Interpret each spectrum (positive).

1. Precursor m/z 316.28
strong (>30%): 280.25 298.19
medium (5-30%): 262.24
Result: Tentative composition C18H38NO3+. The call may need more than this one scan. Retention time: 64.7 min. Energy setting: 35.

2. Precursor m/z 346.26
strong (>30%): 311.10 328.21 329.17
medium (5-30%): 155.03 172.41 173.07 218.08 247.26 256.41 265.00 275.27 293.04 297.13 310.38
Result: Tentative composition C18H36NO5+. The call may need more than this one scan. Retention time: 63.1 min. Energy setting: 35.

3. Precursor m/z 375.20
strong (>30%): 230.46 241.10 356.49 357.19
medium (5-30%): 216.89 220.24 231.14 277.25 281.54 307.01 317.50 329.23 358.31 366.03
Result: Tentative composition C18H31O8+. The call may need more than this one scan. Retention time: 63.7 min. Energy setting: 35.

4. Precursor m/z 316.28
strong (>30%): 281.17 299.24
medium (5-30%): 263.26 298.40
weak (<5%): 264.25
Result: Tentative composition C18H38NO3+. The call may need more than this one scan. Retention time: 64.7 min. Energy setting: 35.

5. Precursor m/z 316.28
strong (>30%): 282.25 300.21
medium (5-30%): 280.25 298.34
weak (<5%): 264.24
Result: Tentative composition C18H38NO3+. The call may need more than this one scan. Retention time: 64.8 min. Energy setting: 35.

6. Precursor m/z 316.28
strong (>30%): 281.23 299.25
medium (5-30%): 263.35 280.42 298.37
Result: Tentative composition C18H38NO3+. The call may need more than this one scan. Retention time: 64.8 min. Energy setting: 35.

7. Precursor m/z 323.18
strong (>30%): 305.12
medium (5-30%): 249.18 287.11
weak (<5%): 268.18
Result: Tentative composition C18H27O5+. The call may need more than this one scan. Retention time: 64.4 min. Energy setting: 35.

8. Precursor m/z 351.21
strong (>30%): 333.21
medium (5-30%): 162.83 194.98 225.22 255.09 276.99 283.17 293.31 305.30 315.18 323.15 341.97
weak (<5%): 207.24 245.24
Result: Tentative composition C18H32NaO5+. The call may need more than this one scan. Retention time: 63.1 min. Energy setting: 35.

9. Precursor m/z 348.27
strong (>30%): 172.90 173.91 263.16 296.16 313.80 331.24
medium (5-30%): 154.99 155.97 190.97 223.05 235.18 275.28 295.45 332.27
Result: Tentative composition C18H38NO5+. The call may need more than this one scan. Retention time: 62.4 min. Energy setting: 35.

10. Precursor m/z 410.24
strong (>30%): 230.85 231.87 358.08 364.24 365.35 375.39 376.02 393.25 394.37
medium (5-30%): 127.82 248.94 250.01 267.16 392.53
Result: Tentative composition C18H36NO9+. The call may need more than this one scan. Retention time: 63.6 min. Energy setting: 35.

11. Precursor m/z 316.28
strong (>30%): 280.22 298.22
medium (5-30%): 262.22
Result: Tentative composition C18H38NO3+. The call may need more than this one scan. Retention time: 65.1 min. Energy setting: 35.

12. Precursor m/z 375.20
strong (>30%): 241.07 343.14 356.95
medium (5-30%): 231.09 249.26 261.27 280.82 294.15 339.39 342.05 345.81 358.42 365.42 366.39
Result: Tentative composition C18H31O8+. The call may need more than this one scan. Retention time: 63.6 min. Energy setting: 35.

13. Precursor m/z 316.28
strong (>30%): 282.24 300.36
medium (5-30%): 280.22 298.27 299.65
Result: Tentative composition C18H38NO3+. The call may need more than this one scan. Retention time: 64.9 min. Energy setting: 35.

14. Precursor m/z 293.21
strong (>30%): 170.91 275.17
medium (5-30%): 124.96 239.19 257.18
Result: Tentative composition C18H29O3+. The call may need more than this one scan. Retention time: 63.1 min. Energy setting: 35.

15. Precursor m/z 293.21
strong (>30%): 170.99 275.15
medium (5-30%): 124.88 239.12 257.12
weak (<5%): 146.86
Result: Tentative composition C18H29O3+. The call may need more than this one scan. Retention time: 63.0 min. Energy setting: 35.

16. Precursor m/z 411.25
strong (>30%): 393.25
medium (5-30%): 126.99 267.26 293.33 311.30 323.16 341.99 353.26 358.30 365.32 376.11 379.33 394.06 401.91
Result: Tentative composition C24H36NaO4+. The call may need more than this one scan. Retention time: 64.2 min. Energy setting: 35.

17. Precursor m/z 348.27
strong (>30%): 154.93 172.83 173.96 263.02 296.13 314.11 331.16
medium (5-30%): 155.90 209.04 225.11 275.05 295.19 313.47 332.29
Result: Tentative composition C18H38NO5+. The call may need more than this one scan. Retention time: 62.5 min. Energy setting: 35.

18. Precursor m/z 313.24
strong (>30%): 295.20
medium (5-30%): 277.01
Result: Tentative composition C18H33O4+. The call may need more than this one scan. Retention time: 61.7 min. Energy setting: 35.

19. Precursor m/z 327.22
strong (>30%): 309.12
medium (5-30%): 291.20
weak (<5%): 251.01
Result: Tentative composition C18H31O5+. The call may need more than this one scan. Retention time: 65.2 min. Energy setting: 35.

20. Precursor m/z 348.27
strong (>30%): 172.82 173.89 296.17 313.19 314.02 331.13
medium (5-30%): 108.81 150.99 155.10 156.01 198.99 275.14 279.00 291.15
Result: Tentative composition C18H38NO5+. The call may need more than this one scan. Retention time: 62.0 min. Energy setting: 35.

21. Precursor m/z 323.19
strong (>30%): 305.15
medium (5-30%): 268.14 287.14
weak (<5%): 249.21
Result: Tentative composition C18H27O5+. The call may need more than this one scan. Retention time: 64.5 min. Energy setting: 35.

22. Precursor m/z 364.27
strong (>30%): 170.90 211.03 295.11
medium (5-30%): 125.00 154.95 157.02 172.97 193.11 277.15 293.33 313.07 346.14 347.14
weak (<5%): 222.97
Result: Tentative composition C18H38NO6+. The call may need more than this one scan. Retention time: 65.2 min. Energy setting: 35.

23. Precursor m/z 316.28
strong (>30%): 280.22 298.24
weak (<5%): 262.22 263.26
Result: Tentative composition C18H38NO3+. The call may need more than this one scan. Retention time: 64.6 min. Energy setting: 35.

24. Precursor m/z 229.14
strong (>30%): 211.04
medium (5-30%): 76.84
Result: Tentative composition C12H21O4+. The call may need more than this one scan. Retention time: 63.8 min. Energy setting: 35.

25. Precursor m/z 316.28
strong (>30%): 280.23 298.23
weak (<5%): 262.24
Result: Tentative composition C18H38NO3+. The call may need more than this one scan. Retention time: 65.1 min. Energy setting: 35.

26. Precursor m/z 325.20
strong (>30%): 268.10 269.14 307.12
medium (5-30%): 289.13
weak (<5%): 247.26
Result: Tentative composition C18H29O5+. The call may need more than this one scan. Retention time: 63.8 min. Energy setting: 35.

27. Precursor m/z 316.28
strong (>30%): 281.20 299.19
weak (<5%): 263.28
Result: Tentative composition C18H38NO3+. The call may need more than this one scan. Retention time: 64.7 min. Energy setting: 35.

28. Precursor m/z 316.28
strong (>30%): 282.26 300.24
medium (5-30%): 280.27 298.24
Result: Tentative composition C18H38NO3+. The call may need more than this one scan. Retention time: 64.8 min. Energy setting: 35.

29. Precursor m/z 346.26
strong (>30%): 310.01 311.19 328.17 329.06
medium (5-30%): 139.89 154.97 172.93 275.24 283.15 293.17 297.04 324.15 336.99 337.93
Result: Tentative composition C18H36NO5+. The call may need more than this one scan. Retention time: 63.1 min. Energy setting: 35.

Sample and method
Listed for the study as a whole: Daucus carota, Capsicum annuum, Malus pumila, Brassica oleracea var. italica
Acquired on: LTQ-FT (Thermo Fisher Scientific)
Sample: tissue: fruit; organism: Solanum melongena; isolate: KDRI2022_SE62_KP006
Study: LC-MS analysis of 15 vegetables and fruits
Repository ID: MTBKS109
